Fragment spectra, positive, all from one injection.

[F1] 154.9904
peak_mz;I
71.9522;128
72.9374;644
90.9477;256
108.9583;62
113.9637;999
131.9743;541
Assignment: Reads as inorganic or metal-containing ion. tR 3.8 min.

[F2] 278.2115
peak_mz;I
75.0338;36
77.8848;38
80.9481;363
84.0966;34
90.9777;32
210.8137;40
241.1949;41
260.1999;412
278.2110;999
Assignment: Precursor loses H2O to 260.1999. C17H28NO2+; most likely C17H27NO2 as [M+H]+. No structure assigned. tR 3.8 min.
Candidates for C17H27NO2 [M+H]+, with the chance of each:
- Venlafaxine, COc1ccc(C(CN(C)C)C2(O)CCCCC2)cc1 32%
- CC1CC(=O)C23CCCN(C)CCC=C2C(O)CC3C1 16%
- CC1CC2CC(=O)C3CCCN4CCCCC23C4(O)C1 5%
- CC1CC(O)C23CCCN4CCCC2(C4)C(=O)CC3C1 (in silico) 4%
- other 43%

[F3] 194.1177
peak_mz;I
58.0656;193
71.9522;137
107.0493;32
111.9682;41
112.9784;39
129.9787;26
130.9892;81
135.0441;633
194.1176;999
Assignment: Precursor loses C3H9N to 135.0441. Assigned ions: 135.0441 C8H7O2+, 107.0493 C7H7O+, 58.0656 C3H8N+. C11H16NO2+; most likely C11H16NO2 as [M]+. No structure assigned. tR 3.7 min.
Candidates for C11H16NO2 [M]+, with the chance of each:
- (4-carboxyphenyl)methyl-trimethylazanium, C[N+](C)(C)Cc1ccc(C(=O)O)cc1 48%
- (3-carboxyphenyl)methyl-trimethylazanium, C[N+](C)(C)Cc1cccc(C(=O)O)c1 3%
- other 49%

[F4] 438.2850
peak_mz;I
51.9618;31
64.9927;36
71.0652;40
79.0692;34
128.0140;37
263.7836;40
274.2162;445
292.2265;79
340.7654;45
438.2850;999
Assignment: Precursor loses C6H10O4 to 292.2265. Assigned ions: 292.2265 C18H30NO2+, 274.2162 C18H28NO+. Best ion formula, uncertain: C24H40NO6+. tR 3.7 min.

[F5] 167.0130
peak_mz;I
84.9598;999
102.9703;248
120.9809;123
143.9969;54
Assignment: Reads as inorganic or metal-containing ion. tR 3.7 min.

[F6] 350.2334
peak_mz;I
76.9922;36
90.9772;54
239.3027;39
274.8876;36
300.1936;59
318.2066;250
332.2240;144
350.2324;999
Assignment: Precursor loses H2O to 332.2240, CH4O to 318.2066. Ion formula C20H32NO4+; adduct and structure open. This scan alone may not settle the call. tR 3.8 min.

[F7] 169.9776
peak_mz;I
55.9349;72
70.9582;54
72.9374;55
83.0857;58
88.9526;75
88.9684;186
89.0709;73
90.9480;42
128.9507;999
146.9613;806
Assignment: Reads as inorganic or metal-containing ion. tR 3.9 min.

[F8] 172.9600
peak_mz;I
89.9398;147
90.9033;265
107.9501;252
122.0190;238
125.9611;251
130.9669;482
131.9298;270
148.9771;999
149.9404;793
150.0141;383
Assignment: Reads as inorganic or metal-containing ion. tR 3.9 min.

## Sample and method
Organism: Homo sapiens
Mass spectrometer: Q Exactive
This injection: clinical group: sleep deprivation; method: C18 positive mode Q Exactive; time: Visit1; material: blood plasma; extract: methanol-water (4:1); sampling clock time: 23:15
Data set: ONR Primary - Human-Plasma
Tags: GNPS, metabolomics, sleep, humans
